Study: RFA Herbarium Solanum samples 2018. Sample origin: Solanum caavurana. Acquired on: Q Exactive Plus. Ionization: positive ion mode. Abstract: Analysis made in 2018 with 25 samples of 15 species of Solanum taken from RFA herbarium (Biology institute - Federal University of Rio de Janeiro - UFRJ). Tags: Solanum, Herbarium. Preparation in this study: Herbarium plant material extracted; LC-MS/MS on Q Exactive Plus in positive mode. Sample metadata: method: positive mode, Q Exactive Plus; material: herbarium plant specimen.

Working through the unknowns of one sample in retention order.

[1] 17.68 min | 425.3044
strong (>30%): 69.070 [C5H9+] 384.144 407.292 425.303 [C28H41O3+ (precursor)]
medium (5-30%): 57.070 [C4H9+] 81.070 [C6H9+] 83.086 [C6H11+] 95.086 [C7H11+] 97.002 97.102 [C7H13+] 105.070 [C8H9+] 107.085 [C8H11+] 109.101 [C8H13+] 119.086 [C9H11+] 121.101 [C9H13+] 123.116 [C9H15+] 125.132 [C9H17+] 133.101 [C10H13+] 135.116 [C10H15+] 149.132 [C11H17+] 157.100 [C12H13+] 161.132 [C12H17+] 163.148 [C12H19+] 177.164 [C13H21+] 179.143 [C12H19O+] 189.163 [C14H21+] 199.112 [C14H15O+] 203.179 [C15H23+] 227.142 [C16H19O+ (loss of C12H22O2)] 265.159 [C19H21O+ (loss of C9H20O2)] 281.154 [C19H21O2+ (loss of C9H20O)] 319.204 346.061 383.138 389.071 389.282 [C28H37O+ (loss of 2 H2O)]
Result: Tentative composition C28H41O3+. Estimated probability 0.80.

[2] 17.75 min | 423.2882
strong (>30%): 69.070 [C5H9+] 423.288 [C28H39O3+ (precursor)]
medium (5-30%): 57.070 [C4H9+] 67.055 [C5H7+] 67.987 81.070 [C6H9+] 83.086 [C6H11+] 95.086 [C7H11+] 97.101 [C7H13+] 107.086 [C8H11+] 109.101 [C8H13+] 121.101 [C9H13+] 125.096 [C8H13O+] 125.132 [C9H17+] 135.117 [C10H15+] 145.101 [C11H13+] 161.132 [C12H17+] 163.148 [C12H19+] 189.111 201.163 [C15H21+] 263.201 [C17H27O2+ (loss of C11H12O)] 281.152 387.072 405.280 405.352
weak (<5%): 83.049 [C5H7O+] 93.070 [C7H9+] 105.070 [C8H9+] 123.116 [C9H15+] 133.101 [C10H13+] 149.132 [C11H17+] 159.117 [C12H15+] 171.117 [C13H15+] 187.075 [C12H11O2+] 187.147 [C14H19+] 217.194 [C16H25+]
Result: Tentative composition C28H39O3+. Estimated probability 0.80.

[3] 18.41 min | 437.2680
strong (>30%): 437.267 [C28H37O4+ (precursor)]
medium (5-30%): 69.070 [C5H9+] 81.070 [C6H9+] 83.086 [C6H11+] 95.085 [C7H11+] 121.101 [C9H13+] 187.075 [C12H11O2+] 203.127 [C10H19O4+] 295.133 [C19H19O3+ (loss of C9H18O)] 419.256 419.320
weak (<5%): 57.070 [C4H9+] 93.070 [C7H9+] 97.101 [C7H13+] 107.085 [C8H11+] 109.101 [C8H13+] 119.085 [C9H11+] 123.117 [C9H15+] 125.096 [C8H13O+] 135.116 [C10H15+] 137.132 [C10H17+] 139.111 [C9H15O+] 149.133 [C11H17+] 159.116 [C12H15+] 161.095 [C11H13O+] 161.132 [C12H17+] 187.111 [C13H15O+] 213.090 [C14H13O2+] 217.159 [C15H21O+] 221.118 255.101 [C16H15O3+ (loss of C12H22O)] 329.932 349.180 [C23H25O3+ (loss of C5H12O)] 363.116 401.087 401.301
Result: Tentative composition C28H37O4+. Estimated probability 0.53.

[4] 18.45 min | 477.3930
strong (>30%): 81.070 [C6H9+] 89.060 95.086 [C7H11+] 109.101 [C8H13+] 113.000 121.101 [C9H13+] 123.117 [C9H15+] 133.085 135.116 [C10H15+] 149.132 [C11H17+] 284.074 441.369 459.386 460.282
medium (5-30%): 69.070 [C5H9+] 85.102 [C6H13+] 93.070 [C7H9+] 96.996 106.929 107.086 [C8H11+] 119.086 [C9H11+] 147.117 [C11H15+] 161.132 [C12H17+] 177.163 [C13H21+] 222.821 226.764 243.729 258.792 282.968 284.739 423.358
Result: Ion formula C30H53O4+; adduct and structure open. Estimated probability 0.99.
Structure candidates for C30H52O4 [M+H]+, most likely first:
- Protopanaxatriol, CC(C)=CCCC(C)(O)C1CCC2(C)C1C(O)CC1C3(C)CCC(O)C(C)(C)C3C(O)CC12C: 0.10
- CC(C)=CCCC(C)(O)C1(O)CCC2(C)C1C(O)CC1C3(C)CCC(O)C(C)(C)C3CCC12C: 0.10
- Panaxatriol, CC1(C)CCCC(C)(C2CCC3(C)C2C(O)CC2C4(C)CCC(O)C(C)(C)C4C(O)CC23C)O1: 0.06
- other: 0.74

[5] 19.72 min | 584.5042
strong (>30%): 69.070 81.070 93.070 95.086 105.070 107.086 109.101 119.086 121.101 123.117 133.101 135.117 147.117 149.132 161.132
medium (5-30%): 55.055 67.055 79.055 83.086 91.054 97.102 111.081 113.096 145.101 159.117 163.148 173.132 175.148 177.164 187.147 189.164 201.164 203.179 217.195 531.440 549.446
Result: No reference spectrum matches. Candidate ion formulas, none certain: C38H66NO3+, score 0.40. Fragments with one fitting formula: 173.132 C13H17+, 163.148 C12H19+, 161.132 C12H17+, 159.117 C12H15+, 149.132 C11H17+, 147.117 C11H15+, 145.101 C11H13+, 135.117 C10H15+, 133.101 C10H13+, 123.117 C9H15+, 121.101 C9H13+, 119.086 C9H11+, 113.096 C7H13O+, 111.081 C7H11O+, 109.101 C8H13+, 107.086 C8H11+, 105.070 C8H9+, 95.086 C7H11+, 93.070 C7H9+, 91.054 C7H7+, 83.086 C6H11+, 81.070 C6H9+.

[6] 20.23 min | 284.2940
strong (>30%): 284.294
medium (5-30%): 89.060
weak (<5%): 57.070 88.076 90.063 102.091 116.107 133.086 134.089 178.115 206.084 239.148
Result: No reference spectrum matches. Formula: undetermined. Fragments with one fitting formula: 116.107 C6H14NO+, 102.091 C5H12NO+, 88.076 C4H10NO+.

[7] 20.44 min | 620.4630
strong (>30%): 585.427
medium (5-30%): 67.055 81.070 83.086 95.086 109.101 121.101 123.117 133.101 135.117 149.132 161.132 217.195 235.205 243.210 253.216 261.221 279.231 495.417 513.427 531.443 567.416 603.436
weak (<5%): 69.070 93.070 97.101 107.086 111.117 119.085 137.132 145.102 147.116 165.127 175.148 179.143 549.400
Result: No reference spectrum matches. Candidate ion formulas, none certain: C35H62N3O6+, score 0.47. Losses from the precursor: H2O + NH3 to 585.427. Fragments with one fitting formula: 161.132 C12H17+, 149.132 C11H17+, 135.117 C10H15+, 133.101 C10H13+, 123.117 C9H15+, 121.101 C9H13+, 109.101 C8H13+, 95.086 C7H11+, 83.086 C6H11+, 81.070 C6H9+, 67.055 C5H7+.

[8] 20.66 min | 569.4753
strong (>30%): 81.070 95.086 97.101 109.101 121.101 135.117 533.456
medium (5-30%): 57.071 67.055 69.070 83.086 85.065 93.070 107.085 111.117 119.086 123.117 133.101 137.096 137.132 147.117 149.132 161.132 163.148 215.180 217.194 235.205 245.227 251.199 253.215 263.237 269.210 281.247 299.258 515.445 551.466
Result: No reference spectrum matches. Candidate ion formulas, none certain: C34H65O6+, score 0.87. If right, neutral C34H64O6, [M+H]+. Assuming C34H65O6+: main product ions: 551.466 C34H63O5+, 533.456 C34H61O4+, 515.445 C34H59O3+, 299.258 C18H35O3+, 281.247 C18H33O2+, 269.210 C16H29O3+, 263.237 C18H31O+, 253.215 C16H29O2+, 251.199 C16H27O2+, 245.227 C18H29+, 235.205 C16H27O+, 217.194 C16H25+, 215.180 C16H23+, 163.148 C12H19+, 161.132 C12H17+, 149.132 C11H17+, 147.117 C11H15+, 137.132 C10H17+, 137.096 C9H13O+, 135.117 C10H15+, 133.101 C10H13+, 123.117 C9H15+, 121.101 C9H13+, 119.086 C9H11+, 111.117 C8H15+, 109.101 C8H13+, 107.085 C8H11+, 97.101 C7H13+, 95.086 C7H11+, 93.070 C7H9+, 85.065 C5H9O+, 83.086 C6H11+, 81.070 C6H9+, 69.070 C5H9+, 67.055 C5H7+, 57.071 C4H9+. Losses from the precursor: 3 H2O to 515.445.

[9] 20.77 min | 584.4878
strong (>30%): 279.231 [C18H31O2+] 549.450 [C34H61O5+ (loss of H2O + NH3)]
medium (5-30%): 67.055 [C5H7+] 81.070 [C6H9+] 95.086 [C7H11+] 109.101 [C8H13+] 121.101 [C9H13+] 123.117 [C9H15+] 133.101 [C10H13+] 135.117 [C10H15+] 147.117 [C11H15+] 235.205 [C16H27O+] 261.220 [C18H29O+] 297.243 [C18H33O3+] 513.426 531.440 [C34H59O4+ (loss of 2 H2O + NH3)]
weak (<5%): 52.965 69.071 83.086 85.065 97.065 97.101 107.086 111.080 119.085 120.010 149.133 149.822 161.132 [C12H17+] 175.147 217.195 243.212 253.216 [C16H29O2+] 315.252 495.420 [C34H55O2+ (loss of H11NO4)] 567.459
Result: Tentative composition C34H66NO6+. Estimated probability 0.56.
Structure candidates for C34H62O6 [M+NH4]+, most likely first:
- murisolinone, CCCCCCCCCCCC(O)C1CCC(C(O)CCCCCCCCCCC2CC(CC(C)=O)C(=O)O2)O1: 0.11
- other: 0.89

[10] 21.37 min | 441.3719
strong (>30%): 81.070 [C6H9+] 95.086 [C7H11+] 109.101 [C8H13+] 147.116 [C11H15+] 423.362 [C30H47O+ (loss of H2O)] 441.372 [C30H49O2+ (precursor)]
medium (5-30%): 67.935 69.070 [C5H9+] 83.086 [C6H11+] 93.070 [C7H9+] 97.101 [C7H13+] 105.070 [C8H9+] 107.086 [C8H11+] 119.085 [C9H11+] 121.101 [C9H13+] 123.117 [C9H15+] 125.096 [C8H13O+] 129.091 [C7H13O2+] 133.101 [C10H13+] 135.116 [C10H15+] 137.132 [C10H17+] 145.101 [C11H13+] 149.132 [C11H17+] 159.117 [C12H15+] 161.133 [C12H17+] 173.132 [C13H17+] 175.148 [C13H19+] 177.163 [C13H21+] 189.163 [C14H21+] 201.163 [C15H21+] 203.179 [C15H23+] 215.178 [C16H23+] 217.158 [C15H21O+] 217.195 [C16H25+] 231.174 [C16H23O+] 383.331 [C27H43O+ (loss of C3H6O)]
Result: C30H49O2+; most likely C30H48O2 as [M+H]+. No structure assigned. Likely class: Prenol lipids. Estimated probability 0.82.
Structure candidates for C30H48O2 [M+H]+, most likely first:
- allobetulone, CC1(C)CCC23CCC4(C)C(CCC5C6(C)CCC(=O)C(C)(C)C6CCC54C)C2C1OC3: 0.08
- Canophyllal, CC1C(=O)CCC2C1(C)CCC1C2(C)CCC2(C)C3CC(C)(C)CCC3(C=O)CCC12C: 0.06
- other: 0.86

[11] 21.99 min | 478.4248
strong (>30%): 81.070 [C6H9+] 95.086 [C7H11+] 109.101 [C8H13+] 123.116 [C9H15+] 127.111 [C8H15O+] 443.387 [C30H51O2+ (loss of H2O + NH3)]
medium (5-30%): 69.070 [C5H9+] 71.049 [C4H7O+] 83.086 [C6H11+] 93.070 [C7H9+] 97.065 [C6H9O+] 97.101 [C7H13+] 107.085 [C8H11+] 121.101 [C9H13+] 125.096 [C8H13O+] 135.116 [C10H15+] 137.132 [C10H17+] 145.101 [C11H13+] 149.132 [C11H17+] 151.147 [C11H19+] 155.106 [C9H15O2+] 160.808 173.132 [C13H17+] 177.163 [C13H21+] 183.137 [C11H19O2+] 191.179 [C14H23+] 193.159 [C13H21O+] 201.163 [C15H21+] 203.178 [C15H23+] 211.169 [C13H23O2+] 273.256 279.236 300.043 357.315 359.727 425.376 [C30H49O+ (loss of 2 H2O + NH3)]
Result: Tentatively Panaxadiol, CC1(C)CCCC(C)(C2CCC3(C)C2C(O)CC2C4(C)CCC(O)C(C)(C)C4CCC23C)O1 or a related isomer (C30H52O3, [M+NH4]+). Estimated probability 0.56.
Structure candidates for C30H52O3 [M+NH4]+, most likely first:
- Panaxadiol, CC1(C)CCCC(C)(C2CCC3(C)C2C(O)CC2C4(C)CCC(O)C(C)(C)C4CCC23C)O1: 0.29
- CC(C)=CCCC(C)=CCCC(C)=CCCC=C(C)CCC(O)C1(C)CCC(C(C)(C)O)O1: 0.08
- other: 0.63
